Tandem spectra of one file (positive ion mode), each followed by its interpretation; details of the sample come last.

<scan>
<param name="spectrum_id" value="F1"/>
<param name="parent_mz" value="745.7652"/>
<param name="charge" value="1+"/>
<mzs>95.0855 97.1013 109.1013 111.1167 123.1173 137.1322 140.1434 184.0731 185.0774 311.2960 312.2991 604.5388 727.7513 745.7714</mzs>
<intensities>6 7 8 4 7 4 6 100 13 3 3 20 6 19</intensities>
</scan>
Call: Small ions: 140.1434 C9H18N+, 123.1173 C9H15+, 109.1013 C8H13+, 97.1013 C7H13+, 95.0855 C7H11+. No confident formula. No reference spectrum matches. Observed at 65.6 min.

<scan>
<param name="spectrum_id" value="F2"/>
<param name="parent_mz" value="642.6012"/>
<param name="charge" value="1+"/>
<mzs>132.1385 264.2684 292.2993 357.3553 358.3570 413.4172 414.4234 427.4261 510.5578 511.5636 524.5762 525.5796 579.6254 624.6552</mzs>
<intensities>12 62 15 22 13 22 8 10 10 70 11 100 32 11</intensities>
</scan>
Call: Tentative composition C39H80NO5+. A better scan would help confirm this. Observed at 65.7 min.

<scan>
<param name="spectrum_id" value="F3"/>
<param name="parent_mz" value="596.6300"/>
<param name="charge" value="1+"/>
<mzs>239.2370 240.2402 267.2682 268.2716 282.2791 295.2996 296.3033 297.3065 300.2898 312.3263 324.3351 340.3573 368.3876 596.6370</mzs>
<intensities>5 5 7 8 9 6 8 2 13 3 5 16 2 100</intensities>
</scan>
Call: Candidate ion formulas, none certain: C39H82NO2+ (63% of fragment height). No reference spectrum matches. Observed at 65.7 min.

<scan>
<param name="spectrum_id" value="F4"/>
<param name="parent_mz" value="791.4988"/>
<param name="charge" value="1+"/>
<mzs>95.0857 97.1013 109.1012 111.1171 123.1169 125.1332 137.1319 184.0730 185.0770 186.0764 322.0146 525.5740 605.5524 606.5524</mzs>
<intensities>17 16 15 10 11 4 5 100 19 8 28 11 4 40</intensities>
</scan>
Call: Small ions: 123.1169 C9H15+, 111.1171 C8H15+, 109.1012 C8H13+, 97.1013 C7H13+, 95.0857 C7H11+. No confident formula. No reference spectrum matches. Observed at 65.8 min.

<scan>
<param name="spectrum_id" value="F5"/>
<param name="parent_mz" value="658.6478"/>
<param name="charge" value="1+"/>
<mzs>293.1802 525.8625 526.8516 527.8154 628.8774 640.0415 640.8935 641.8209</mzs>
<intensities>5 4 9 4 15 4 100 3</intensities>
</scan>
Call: Ion formula C44H84NO2+; adduct and structure open. A better scan would help confirm this. Some main peaks are unassigned, so the spectrum may be mixed. Observed at 65.8 min.

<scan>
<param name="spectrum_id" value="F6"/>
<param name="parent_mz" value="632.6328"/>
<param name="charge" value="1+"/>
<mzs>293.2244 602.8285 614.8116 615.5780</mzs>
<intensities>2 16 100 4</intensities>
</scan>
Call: Ion formula C42H82NO2+; adduct and structure open. A better scan would help confirm this. Some main peaks are unassigned, so the spectrum may be mixed. Observed at 65.9 min.

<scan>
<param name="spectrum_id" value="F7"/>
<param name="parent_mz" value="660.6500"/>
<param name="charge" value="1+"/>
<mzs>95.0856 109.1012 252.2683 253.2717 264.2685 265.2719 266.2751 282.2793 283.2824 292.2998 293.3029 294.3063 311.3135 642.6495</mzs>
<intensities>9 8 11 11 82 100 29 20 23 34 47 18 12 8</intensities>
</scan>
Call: Small ions: 109.1012 C8H13+, 95.0856 C7H11+. No confident formula. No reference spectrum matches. Observed at 65.9 min.

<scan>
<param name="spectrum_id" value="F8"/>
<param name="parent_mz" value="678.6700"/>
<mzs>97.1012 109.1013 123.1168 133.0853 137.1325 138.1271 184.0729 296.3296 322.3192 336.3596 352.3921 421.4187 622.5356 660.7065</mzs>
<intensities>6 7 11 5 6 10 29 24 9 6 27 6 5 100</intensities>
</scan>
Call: Small ions: 137.1325 C10H17+, 123.1168 C9H15+, 109.1013 C8H13+, 97.1012 C7H13+. No confident formula. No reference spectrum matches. Observed at 65.9 min.

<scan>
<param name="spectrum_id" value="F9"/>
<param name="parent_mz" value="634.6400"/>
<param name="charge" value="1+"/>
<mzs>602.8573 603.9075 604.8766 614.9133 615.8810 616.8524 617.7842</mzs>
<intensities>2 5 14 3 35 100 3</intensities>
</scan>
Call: Tentative composition C42H82NO2+. What was isolated is the M+2 isotope of that ion. Observed at 66.0 min.

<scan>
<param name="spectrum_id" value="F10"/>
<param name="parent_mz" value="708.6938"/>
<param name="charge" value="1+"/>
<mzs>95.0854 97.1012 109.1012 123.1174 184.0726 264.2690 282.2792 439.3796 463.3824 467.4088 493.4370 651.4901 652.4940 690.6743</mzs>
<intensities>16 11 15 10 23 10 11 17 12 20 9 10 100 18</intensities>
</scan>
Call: Small ions: 123.1174 C9H15+, 109.1012 C8H13+, 97.1012 C7H13+, 95.0854 C7H11+. No confident formula. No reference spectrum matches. Observed at 66.0 min.

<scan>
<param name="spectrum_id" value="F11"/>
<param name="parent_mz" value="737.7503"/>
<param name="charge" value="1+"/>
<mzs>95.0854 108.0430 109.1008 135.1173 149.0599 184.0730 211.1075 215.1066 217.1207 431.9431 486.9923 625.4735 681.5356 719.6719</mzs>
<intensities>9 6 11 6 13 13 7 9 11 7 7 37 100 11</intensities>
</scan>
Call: Small ions: 135.1173 C10H15+, 95.0854 C7H11+. No confident formula. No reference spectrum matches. Observed at 66.0 min.

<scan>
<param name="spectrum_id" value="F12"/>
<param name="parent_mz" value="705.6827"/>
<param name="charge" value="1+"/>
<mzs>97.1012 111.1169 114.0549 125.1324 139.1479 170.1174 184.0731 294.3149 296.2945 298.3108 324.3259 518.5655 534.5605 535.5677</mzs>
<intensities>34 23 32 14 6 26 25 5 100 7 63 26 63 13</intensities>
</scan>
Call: Small ions: 139.1479 C10H19+, 125.1324 C9H17+, 114.0549 C5H8NO2+, 111.1169 C8H15+, 97.1012 C7H13+. Candidate ion formulas, none certain: C45H89N2O3+ (94% of fragment height). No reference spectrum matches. Observed at 66.0 min.

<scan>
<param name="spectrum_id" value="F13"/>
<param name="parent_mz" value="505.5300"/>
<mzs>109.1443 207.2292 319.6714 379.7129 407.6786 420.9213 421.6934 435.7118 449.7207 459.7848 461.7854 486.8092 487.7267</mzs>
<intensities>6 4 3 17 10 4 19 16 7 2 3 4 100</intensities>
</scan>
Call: Ion formula C35H69O+; adduct and structure open. A better scan would help confirm this. Observed at 66.1 min.

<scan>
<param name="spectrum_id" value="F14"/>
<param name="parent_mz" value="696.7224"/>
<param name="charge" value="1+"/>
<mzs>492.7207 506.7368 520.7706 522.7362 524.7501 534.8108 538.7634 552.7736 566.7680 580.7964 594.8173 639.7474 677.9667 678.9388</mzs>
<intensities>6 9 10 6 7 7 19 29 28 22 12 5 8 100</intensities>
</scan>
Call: Reads as inorganic or metal-containing ion. A better scan would help confirm this. Observed at 66.2 min.

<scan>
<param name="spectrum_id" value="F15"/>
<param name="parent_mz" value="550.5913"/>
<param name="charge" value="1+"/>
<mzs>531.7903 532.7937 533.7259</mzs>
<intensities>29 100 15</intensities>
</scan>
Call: Tentative composition C37H76NO+. Observed at 66.2 min.

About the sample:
Species: Homo sapiens
Acquired on: LTQ Orbitrap Velos
Preparation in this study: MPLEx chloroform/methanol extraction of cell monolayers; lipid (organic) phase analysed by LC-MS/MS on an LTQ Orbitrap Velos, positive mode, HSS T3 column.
Sample: material: primary human airway epithelial cells; method: lipidomics LC-MS/MS positive mode, HSS T3 column, LTQ Orbitrap Velos; time: 36 h; treatment: mock infection
Study: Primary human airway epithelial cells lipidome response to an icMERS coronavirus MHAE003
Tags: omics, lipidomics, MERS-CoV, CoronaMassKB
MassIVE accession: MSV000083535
